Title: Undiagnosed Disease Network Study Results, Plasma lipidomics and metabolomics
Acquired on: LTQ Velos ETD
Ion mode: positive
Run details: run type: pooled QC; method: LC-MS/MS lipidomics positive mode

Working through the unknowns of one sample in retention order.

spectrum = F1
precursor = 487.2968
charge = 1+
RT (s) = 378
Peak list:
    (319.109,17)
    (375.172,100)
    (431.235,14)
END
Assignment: Tentatively CC(C)(C)c1cc2c(c(C(C)(C)C)c1)OP(=O)(O)Oc1c(cc(C(C)(C)C)cc1C(C)(C)C)C2 (C29H43O4P, [M+H]+). (p = 0.54).
Candidates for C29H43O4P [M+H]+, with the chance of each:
- CC(C)(C)c1cc2c(c(C(C)(C)C)c1)OP(=O)(O)Oc1c(cc(C(C)(C)C)cc1C(C)(C)C)C2 (54%)
- CC(C)(C)c1ccc2c(C(C)(C)C)c1Cc1c(C(C)(C)C)ccc(c1C(C)(C)C)OP(=O)(O)O2 (4%)
- COP1(=O)Oc2c(cc(C(C)(C)C)cc2C(C)(C)C)-c2cc(C(C)(C)C)cc(C(C)(C)C)c2O1 (4%)
- CC(C)(C)c1cc2c(c(C(C)(C)C)c1)Cc1c(cc(C(C)(C)C)cc1C(C)(C)C)OP(=O)(O)O2 (4%)
- something else (34%)
Assigned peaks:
- 319.109 = C17H20O4P+
- 375.172 = C21H28O4P+
- 431.235 = C25H36O4P+

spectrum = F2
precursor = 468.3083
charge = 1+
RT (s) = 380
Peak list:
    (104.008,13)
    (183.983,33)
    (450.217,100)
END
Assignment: Tentative composition C22H47NO7P+. This scan alone may not settle the call. Some main peaks are unassigned, so the spectrum may be mixed.

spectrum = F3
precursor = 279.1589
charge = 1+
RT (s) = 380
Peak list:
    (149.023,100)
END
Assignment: [M+H]+ of C16H22O4; a weak lead is Dibutyl phthalate, CCCCOC(=O)c1ccccc1C(=O)OCCCC or something close to it. Likely class: Benzene and substituted derivatives. (p = 0.52).
Candidates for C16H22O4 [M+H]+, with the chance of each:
- Dibutyl phthalate, CCCCOC(=O)c1ccccc1C(=O)OCCCC (52%)
- Diisobutyl phthalate, CC(C)COC(=O)c1ccccc1C(=O)OCC(C)C (7%)
- MEHP, CCCCC(CC)COC(=O)c1ccccc1C(=O)O (5%)
- something else (36%)
Assigned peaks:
- 149.023 = C8H5O3+

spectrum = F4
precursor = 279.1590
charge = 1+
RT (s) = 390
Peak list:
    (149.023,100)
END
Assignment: [M+H]+ of C16H22O4; a weak lead is Dibutyl phthalate, CCCCOC(=O)c1ccccc1C(=O)OCCCC or something close to it. Likely class: Benzene and substituted derivatives. (p = 0.52).
Candidates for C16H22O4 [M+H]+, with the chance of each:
- Dibutyl phthalate, CCCCOC(=O)c1ccccc1C(=O)OCCCC (52%)
- Diisobutyl phthalate, CC(C)COC(=O)c1ccccc1C(=O)OCC(C)C (7%)
- MEHP, CCCCC(CC)COC(=O)c1ccccc1C(=O)O (5%)
- something else (36%)
Assigned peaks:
- 149.023 = C8H5O3+

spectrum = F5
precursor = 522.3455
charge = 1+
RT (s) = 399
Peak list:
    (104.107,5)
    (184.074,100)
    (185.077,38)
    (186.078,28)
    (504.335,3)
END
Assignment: Tentative composition C26H51NO7P+. What was isolated is the M+2 isotope of that ion. (p = 0.56)

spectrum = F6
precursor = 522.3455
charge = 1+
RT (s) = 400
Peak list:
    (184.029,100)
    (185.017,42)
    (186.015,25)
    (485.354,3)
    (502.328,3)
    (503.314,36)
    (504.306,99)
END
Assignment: Tentative composition C26H51NO7P+. What was isolated is the M+2 isotope of that ion. (p = 0.53)

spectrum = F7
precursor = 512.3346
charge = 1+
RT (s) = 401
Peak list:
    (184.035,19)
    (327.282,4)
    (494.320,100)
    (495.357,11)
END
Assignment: Tentative composition C24H51NO8P+. Another ion of the same compound would help confirm this.

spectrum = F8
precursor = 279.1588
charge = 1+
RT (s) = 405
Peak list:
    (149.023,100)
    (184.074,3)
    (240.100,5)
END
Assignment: [M+H]+ of C16H22O4; a weak lead is Dibutyl phthalate, CCCCOC(=O)c1ccccc1C(=O)OCCCC or something close to it. (p = 0.52).
Candidates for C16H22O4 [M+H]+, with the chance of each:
- Dibutyl phthalate, CCCCOC(=O)c1ccccc1C(=O)OCCCC (52%)
- Diisobutyl phthalate, CC(C)COC(=O)c1ccccc1C(=O)OCC(C)C (7%)
- MEHP, CCCCC(CC)COC(=O)c1ccccc1C(=O)O (5%)
- something else (36%)
Assigned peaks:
- 149.023 = C8H5O3+

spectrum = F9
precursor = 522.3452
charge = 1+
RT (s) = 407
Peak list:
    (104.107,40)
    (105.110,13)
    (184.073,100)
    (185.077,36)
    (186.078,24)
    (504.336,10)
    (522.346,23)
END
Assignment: Tentatively the lipid LPC 18:2 (C26H50NO7P, [M+H]+). What was isolated is the M+2 isotope of that ion. (p = 0.64)

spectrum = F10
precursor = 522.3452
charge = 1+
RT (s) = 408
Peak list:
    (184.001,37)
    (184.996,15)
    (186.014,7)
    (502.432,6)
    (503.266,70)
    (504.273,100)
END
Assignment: Tentative composition C26H51NO7P+. What was isolated is the M+2 isotope of that ion.

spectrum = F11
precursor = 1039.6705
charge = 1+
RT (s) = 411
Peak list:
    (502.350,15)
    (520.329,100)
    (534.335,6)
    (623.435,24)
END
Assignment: Tentative composition C52H101N2O14P2+. This scan alone may not settle the call. Some main peaks are unassigned, so the spectrum may be mixed.

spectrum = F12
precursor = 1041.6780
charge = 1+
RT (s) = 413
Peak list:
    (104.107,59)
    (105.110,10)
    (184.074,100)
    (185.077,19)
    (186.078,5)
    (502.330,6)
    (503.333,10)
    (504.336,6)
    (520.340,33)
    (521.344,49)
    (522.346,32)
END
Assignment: Tentative composition C52H101N2O14P2+. What was isolated is the M+2 isotope of that ion. (p = 0.81)

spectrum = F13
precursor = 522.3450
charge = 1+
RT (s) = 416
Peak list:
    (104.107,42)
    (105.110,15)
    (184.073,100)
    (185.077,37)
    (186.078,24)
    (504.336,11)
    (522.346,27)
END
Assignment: Tentatively the lipid LPC 18:2 (C26H50NO7P, [M+H]+). What was isolated is the M+2 isotope of that ion. (p = 0.59)

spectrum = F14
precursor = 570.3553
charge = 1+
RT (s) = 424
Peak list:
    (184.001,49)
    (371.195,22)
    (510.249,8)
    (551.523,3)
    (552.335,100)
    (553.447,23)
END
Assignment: Tentative composition C30H53NO7P+. This scan alone may not settle the call. Some main peaks are unassigned, so the spectrum may be mixed.

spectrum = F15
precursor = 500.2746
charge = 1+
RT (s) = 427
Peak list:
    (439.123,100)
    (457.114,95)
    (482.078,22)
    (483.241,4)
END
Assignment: The ion is C23H44NNaO7P+. This scan alone may not settle the call. Some main peaks are unassigned, so the spectrum may be mixed.

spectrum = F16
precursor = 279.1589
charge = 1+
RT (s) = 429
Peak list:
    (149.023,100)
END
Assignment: [M+H]+ of C16H22O4; a weak lead is Dibutyl phthalate, CCCCOC(=O)c1ccccc1C(=O)OCCCC or something close to it. Likely class: Benzene and substituted derivatives. (p = 0.52).
Candidates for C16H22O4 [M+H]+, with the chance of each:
- Dibutyl phthalate, CCCCOC(=O)c1ccccc1C(=O)OCCCC (52%)
- Diisobutyl phthalate, CC(C)COC(=O)c1ccccc1C(=O)OCC(C)C (7%)
- MEHP, CCCCC(CC)COC(=O)c1ccccc1C(=O)O (5%)
- something else (36%)
Assigned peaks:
- 149.023 = C8H5O3+
